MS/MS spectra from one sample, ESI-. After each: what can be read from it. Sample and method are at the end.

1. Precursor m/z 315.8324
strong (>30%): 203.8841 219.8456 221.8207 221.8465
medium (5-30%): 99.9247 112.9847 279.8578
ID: Reads as inorganic or metal-containing ion. A better scan would help confirm this. Confidence 0.78. Retention time: 3.3 min. Collision energy 40.

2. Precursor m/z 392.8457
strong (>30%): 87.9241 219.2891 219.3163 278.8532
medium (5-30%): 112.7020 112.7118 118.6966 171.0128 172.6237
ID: Reads as inorganic or metal-containing ion. A better scan would help confirm this. Confidence 0.78. Retention time: 3.4 min. Collision energy 40.

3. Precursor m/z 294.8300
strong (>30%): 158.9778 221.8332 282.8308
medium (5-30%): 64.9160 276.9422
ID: Reads as inorganic or metal-containing ion. Confidence 0.65. The spectrum may be mixed. Retention time: 3.3 min. Collision energy 40.

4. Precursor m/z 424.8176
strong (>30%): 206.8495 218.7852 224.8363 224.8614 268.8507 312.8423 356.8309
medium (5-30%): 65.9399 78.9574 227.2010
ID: Reads as inorganic or metal-containing ion. Confidence 0.80. Retention time: 3.4 min. Collision energy 40.

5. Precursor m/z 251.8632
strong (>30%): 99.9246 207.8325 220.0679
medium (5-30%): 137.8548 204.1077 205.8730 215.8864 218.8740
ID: Reads as inorganic or metal-containing ion. Confidence 0.80. The spectrum may be mixed. Retention time: 3.3 min. Collision energy 40.

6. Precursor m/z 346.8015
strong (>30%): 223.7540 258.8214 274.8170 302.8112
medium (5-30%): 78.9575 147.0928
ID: Reads as inorganic or metal-containing ion. Confidence 0.80. Retention time: 3.4 min. Collision energy 40.

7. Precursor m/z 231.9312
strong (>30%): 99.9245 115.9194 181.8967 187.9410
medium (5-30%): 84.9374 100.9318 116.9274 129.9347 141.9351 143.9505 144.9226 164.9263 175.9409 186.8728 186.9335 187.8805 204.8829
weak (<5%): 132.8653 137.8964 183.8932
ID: Reads as inorganic or metal-containing ion. Confidence 0.80. Retention time: 3.4 min. Collision energy 40.

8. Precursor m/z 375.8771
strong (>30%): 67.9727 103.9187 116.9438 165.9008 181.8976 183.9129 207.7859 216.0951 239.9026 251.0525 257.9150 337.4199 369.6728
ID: Reads as inorganic or metal-containing ion. Confidence 0.65. The spectrum may be mixed. Retention time: 3.4 min. Collision energy 40.

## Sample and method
Organism or sample type: Edwardsiella tarda
Mass spectrometer: Agilent 6470A
Sample: time: 5 h; material: Bacterial cells; medium: M9 minimal medium; strain: ATCC 15947; treatment: exogenous L-arginine; sample source: Wild-type
Study: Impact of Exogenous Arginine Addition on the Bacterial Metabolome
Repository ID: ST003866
